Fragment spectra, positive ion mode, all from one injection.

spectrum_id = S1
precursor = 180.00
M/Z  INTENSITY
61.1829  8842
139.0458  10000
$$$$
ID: Likely inorganic or metal-containing ion. This scan alone may not settle the call. (p = 0.78). It comes off at 541 s.

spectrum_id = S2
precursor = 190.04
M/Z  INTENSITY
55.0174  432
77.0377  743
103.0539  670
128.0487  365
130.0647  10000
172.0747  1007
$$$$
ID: Likely inorganic or metal-containing ion. This scan alone may not settle the call. (p = 0.78). It comes off at 528 s.

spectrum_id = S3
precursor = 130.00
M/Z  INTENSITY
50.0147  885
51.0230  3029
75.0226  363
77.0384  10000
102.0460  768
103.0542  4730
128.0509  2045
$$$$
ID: Likely inorganic or metal-containing ion. This scan alone may not settle the call. (p = 0.78). It comes off at 527 s.

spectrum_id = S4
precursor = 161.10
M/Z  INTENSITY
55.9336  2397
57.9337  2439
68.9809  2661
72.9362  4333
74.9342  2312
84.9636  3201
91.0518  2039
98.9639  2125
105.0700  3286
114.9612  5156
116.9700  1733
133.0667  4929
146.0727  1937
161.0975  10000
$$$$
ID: Likely inorganic or metal-containing ion. This scan alone may not settle the call. (p = 0.78). It comes off at 553 s.

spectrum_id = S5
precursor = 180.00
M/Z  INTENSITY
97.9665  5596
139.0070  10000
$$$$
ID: Likely inorganic or metal-containing ion. This scan alone may not settle the call. (p = 0.78). It comes off at 534 s.

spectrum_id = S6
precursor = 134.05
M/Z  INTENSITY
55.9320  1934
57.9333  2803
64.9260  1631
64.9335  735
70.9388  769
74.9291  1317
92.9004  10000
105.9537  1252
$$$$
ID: Likely inorganic or metal-containing ion. (p = 0.80). It comes off at 550 s.

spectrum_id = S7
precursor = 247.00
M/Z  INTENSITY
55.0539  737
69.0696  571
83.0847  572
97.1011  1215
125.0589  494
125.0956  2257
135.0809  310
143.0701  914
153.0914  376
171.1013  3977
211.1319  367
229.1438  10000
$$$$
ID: Likely inorganic or metal-containing ion. This scan alone may not settle the call. (p = 0.78). It comes off at 527 s.

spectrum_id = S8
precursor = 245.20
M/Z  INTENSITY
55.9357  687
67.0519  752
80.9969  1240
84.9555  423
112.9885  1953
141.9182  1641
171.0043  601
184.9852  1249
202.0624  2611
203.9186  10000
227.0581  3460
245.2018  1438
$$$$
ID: Likely inorganic or metal-containing ion. This scan alone may not settle the call. (p = 0.78). It comes off at 537 s.

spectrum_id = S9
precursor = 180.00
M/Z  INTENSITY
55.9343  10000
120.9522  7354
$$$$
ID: Likely inorganic or metal-containing ion. This scan alone may not settle the call. (p = 0.78). It comes off at 548 s.

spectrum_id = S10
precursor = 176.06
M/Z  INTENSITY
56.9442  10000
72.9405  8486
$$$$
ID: Likely inorganic or metal-containing ion. This scan alone may not settle the call. (p = 0.78). It comes off at 549 s.

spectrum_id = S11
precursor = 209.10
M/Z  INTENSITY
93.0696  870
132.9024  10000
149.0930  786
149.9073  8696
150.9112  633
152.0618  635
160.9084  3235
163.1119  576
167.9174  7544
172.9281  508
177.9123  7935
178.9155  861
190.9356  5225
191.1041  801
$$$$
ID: Likely inorganic or metal-containing ion. (p = 0.80) The spectrum may be mixed. It comes off at 546 s.

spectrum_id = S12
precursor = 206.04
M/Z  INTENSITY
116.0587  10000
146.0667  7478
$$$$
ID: Likely inorganic or metal-containing ion. This scan alone may not settle the call. (p = 0.78). It comes off at 530 s.

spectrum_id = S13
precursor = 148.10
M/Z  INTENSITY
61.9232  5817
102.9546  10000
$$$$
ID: Likely inorganic or metal-containing ion. This scan alone may not settle the call. (p = 0.78). It comes off at 535 s.

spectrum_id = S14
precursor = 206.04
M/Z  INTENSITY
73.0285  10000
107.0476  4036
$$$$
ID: Likely inorganic or metal-containing ion. This scan alone may not settle the call. (p = 0.78). It comes off at 554 s.

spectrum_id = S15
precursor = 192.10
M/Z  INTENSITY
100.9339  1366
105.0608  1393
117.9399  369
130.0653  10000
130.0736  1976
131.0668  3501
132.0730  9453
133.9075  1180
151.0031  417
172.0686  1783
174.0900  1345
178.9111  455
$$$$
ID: Likely inorganic or metal-containing ion. This scan alone may not settle the call. (p = 0.78). It comes off at 526 s.

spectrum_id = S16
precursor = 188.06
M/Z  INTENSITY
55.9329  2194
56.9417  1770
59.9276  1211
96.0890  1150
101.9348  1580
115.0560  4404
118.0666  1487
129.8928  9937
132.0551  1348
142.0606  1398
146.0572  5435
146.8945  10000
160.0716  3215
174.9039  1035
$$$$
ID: Likely inorganic or metal-containing ion. This scan alone may not settle the call. (p = 0.78). It comes off at 525 s.

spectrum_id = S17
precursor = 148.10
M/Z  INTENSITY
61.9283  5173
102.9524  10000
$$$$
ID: Likely inorganic or metal-containing ion. This scan alone may not settle the call. (p = 0.78). It comes off at 554 s.

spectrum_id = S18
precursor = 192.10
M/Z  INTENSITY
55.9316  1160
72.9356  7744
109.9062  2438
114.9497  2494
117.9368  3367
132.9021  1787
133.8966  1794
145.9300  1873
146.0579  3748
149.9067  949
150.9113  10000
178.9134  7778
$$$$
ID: Likely inorganic or metal-containing ion. This scan alone may not settle the call. (p = 0.78). It comes off at 555 s.

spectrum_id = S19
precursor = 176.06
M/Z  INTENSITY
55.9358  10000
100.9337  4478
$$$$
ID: Likely inorganic or metal-containing ion. This scan alone may not settle the call. (p = 0.78) The spectrum may be mixed. It comes off at 554 s.

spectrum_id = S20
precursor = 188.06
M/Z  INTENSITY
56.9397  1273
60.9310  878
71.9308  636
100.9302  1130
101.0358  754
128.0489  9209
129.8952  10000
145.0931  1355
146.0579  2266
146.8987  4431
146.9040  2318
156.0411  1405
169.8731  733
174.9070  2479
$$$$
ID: Likely inorganic or metal-containing ion. This scan alone may not settle the call. (p = 0.78). It comes off at 554 s.

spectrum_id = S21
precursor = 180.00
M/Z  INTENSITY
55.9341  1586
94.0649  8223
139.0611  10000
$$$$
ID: Likely inorganic or metal-containing ion. This scan alone may not settle the call. (p = 0.78). It comes off at 551 s.

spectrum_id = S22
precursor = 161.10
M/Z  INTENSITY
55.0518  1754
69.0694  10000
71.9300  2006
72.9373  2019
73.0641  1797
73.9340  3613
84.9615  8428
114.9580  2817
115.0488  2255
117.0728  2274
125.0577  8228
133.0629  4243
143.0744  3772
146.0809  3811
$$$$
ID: Likely inorganic or metal-containing ion. This scan alone may not settle the call. (p = 0.78). It comes off at 524 s.

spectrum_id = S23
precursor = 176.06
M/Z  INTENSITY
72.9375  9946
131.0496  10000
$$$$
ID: Likely inorganic or metal-containing ion. This scan alone may not settle the call. (p = 0.78). It comes off at 528 s.

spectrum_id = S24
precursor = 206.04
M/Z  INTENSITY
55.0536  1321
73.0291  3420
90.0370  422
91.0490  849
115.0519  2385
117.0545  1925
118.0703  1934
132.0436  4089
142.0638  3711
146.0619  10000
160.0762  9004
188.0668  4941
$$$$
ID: Unknown. It comes off at 528 s.

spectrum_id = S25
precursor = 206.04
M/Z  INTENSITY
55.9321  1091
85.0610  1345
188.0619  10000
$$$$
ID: Likely inorganic or metal-containing ion. This scan alone may not settle the call. (p = 0.78). It comes off at 533 s.

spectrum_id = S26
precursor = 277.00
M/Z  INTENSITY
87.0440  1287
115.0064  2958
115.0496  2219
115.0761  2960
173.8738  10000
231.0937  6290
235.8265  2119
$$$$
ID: Likely inorganic or metal-containing ion. This scan alone may not settle the call. (p = 0.78). It comes off at 536 s.

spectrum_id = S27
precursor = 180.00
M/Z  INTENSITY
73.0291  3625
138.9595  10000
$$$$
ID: Likely inorganic or metal-containing ion. This scan alone may not settle the call. (p = 0.78). It comes off at 546 s.

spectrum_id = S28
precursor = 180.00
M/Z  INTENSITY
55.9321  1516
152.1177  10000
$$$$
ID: Likely inorganic or metal-containing ion. This scan alone may not settle the call. (p = 0.78). It comes off at 539 s.

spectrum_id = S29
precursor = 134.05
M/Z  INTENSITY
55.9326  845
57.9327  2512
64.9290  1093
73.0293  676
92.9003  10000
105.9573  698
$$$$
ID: Likely inorganic or metal-containing ion. (p = 0.80). It comes off at 521 s.

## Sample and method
Organism or sample type: Mus musculus
Instrument: ABI Sciex 5600 TripleTOF
Study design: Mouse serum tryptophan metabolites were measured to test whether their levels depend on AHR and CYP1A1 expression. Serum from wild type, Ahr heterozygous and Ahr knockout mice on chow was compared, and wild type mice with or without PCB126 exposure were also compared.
Material: serum
Treatment: PCB126
Genotype: wild type
This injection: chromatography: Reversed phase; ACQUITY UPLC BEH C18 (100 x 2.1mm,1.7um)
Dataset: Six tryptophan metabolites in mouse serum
